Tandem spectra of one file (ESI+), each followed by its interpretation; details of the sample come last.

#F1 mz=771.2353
70-100% | 317.0660 [C16H13O7+]
10-30% | 302.0415 / 318.0694
0-10% | 71.0484 / 85.0290 [C4H5O2+] / 129.0534 / 479.1193
Assignment: [M+H]+ of C34H42O20; a weak lead is COc1cc(-c2oc3cc(OC4OC(COC5OC(C)C(O)C(O)C5O)C(O)C(O)C4O)cc(O)c3c(=O)c2OC2OC(C)C(O)C(O)C2O)ccc1O or something close to it. RT = 113 s

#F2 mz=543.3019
70-100% | 543.3029 [C24H47O13+ precursor]
30-70% | 87.0427 [C4H7O2+] / 89.0583 [C4H9O2+] / 133.0850 [C6H13O3+] / 177.1135 [C8H17O4+]
10-30% | 99.0434 [C5H7O2+] / 155.0685 [C8H11O3+] / 163.0397 [C9H7O3+] / 173.0808 [C8H13O4+] / 239.1492 [C10H23O6+]
Assignment: Tentative composition C24H47O13+. RT = 122 s.
Candidates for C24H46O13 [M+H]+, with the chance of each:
O=C(O)CCCCC(=O)OCCOCCOCCOCCOCCOCCOCCOCCOCCO (7%)
CC(=O)OCCOCCOCCOCCOCCOCCOCCOCCOCCOCCOC(C)=O (6%)
none of these (87%)

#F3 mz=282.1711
70-100% | 247.1347 [C15H19O3+ loss of H2O + NH3]
30-70% | 119.0829 / 157.1049 / 159.1153 [C12H15+] / 187.1119 [C13H15O+ loss of C2H9NO3] / 229.1188
10-30% | 117.0694 [C9H9+] / 133.1022 [C10H13+] / 163.1099 [C11H15O+] / 205.1196
Assignment: C15H24NO4+; most likely C15H23NO4 as [M+H]+. No structure assigned. RT = 144 s.
Candidates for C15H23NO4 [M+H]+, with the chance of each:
CC1CC(=CCC(CC(N)=O)CC(=O)O)C(=O)C(C)C1 (14%)
Cycloheximide, CC1CC(C)C(=O)C(C(O)CC2CC(=O)NC(=O)C2)C1 (7%)
CC1CC(C)C(=O)C(C2CC(CC(N)=O)CC(=O)O2)C1 (3%)
none of these (76%)

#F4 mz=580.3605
70-100% | 282.1696 [C15H24NO4+]
30-70% | 247.1333 [C15H19O3+] / 264.1587 [C15H22NO3+]
10-30% | 219.1379 [C14H19O2+] / 246.1467 / 265.1452 [C15H21O4+] / 283.1726 / 299.1955 [C15H27N2O4+] / 301.1402
0-10% | 193.0520
Assignment: Tentative composition C30H50N3O8+. RT = 153 s

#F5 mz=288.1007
70-100% | 169.9997 [C7H5ClNO2+]
30-70% | 142.0045 [C6H5ClNO+]
10-30% | 114.0092 [C5H5ClN+] / 188.0103 [C7H7ClNO3+]
0-10% | 78.0335 / 86.9981 / 171.0017
Assignment: C13H19ClNO4+; most likely C13H18ClNO4 as [M+H]+. No structure assigned. RT = 171 s

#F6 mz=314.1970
70-100% | 247.1342 [C15H19O3+ loss of CH9NO2]
30-70% | 123.0792 [C8H11O+] / 157.1006 [C12H13+] / 159.1154 [C12H15+] / 279.1584 [C16H23O4+ loss of H2O + NH3]
10-30% | 143.0863 [C11H11+] / 173.1355 / 205.1211 [C13H17O2+] / 229.1219 [C15H17O2+ loss of CH11NO3] / 261.1482 [C16H21O3+ loss of 2 H2O + NH3]
Assignment: Tentative composition C16H28NO5+. RT = 180 s

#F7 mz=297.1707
70-100% | 123.0807 [C8H11O+] / 247.1338 [C15H19O3+ loss of CH6O2]
30-70% | 108.0550 / 117.0682 [C9H9+] / 157.1026 [C12H13+] / 159.1179 [C12H15+] / 173.1342 [C13H17+] / 187.1126 [C13H15O+] / 205.1196 / 229.1212 [C15H17O2+ loss of CH8O3]
Assignment: C16H25O5+; most likely C16H24O5 as [M+H]+. No structure assigned. RT = 183 s

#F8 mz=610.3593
70-100% | 279.1587 [C16H23O4+] / 297.1691 [C16H25O5+]
30-70% | 247.1330 [C15H19O3+]
10-30% | 201.1261 [C14H17O+] / 219.1375 [C14H19O2+] / 229.1219 [C15H17O2+] / 261.1475 [C16H21O3+] / 265.1423 [C15H21O4+] / 280.1626 / 314.1964 [C16H28NO5+]
Assignment: Ion formula C32H52NO10+; adduct and structure open. A better scan would help confirm this. RT = 184 s

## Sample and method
Acquired on: Maxis II HD Bruker q-TOF
This injection: run type: standard
Project: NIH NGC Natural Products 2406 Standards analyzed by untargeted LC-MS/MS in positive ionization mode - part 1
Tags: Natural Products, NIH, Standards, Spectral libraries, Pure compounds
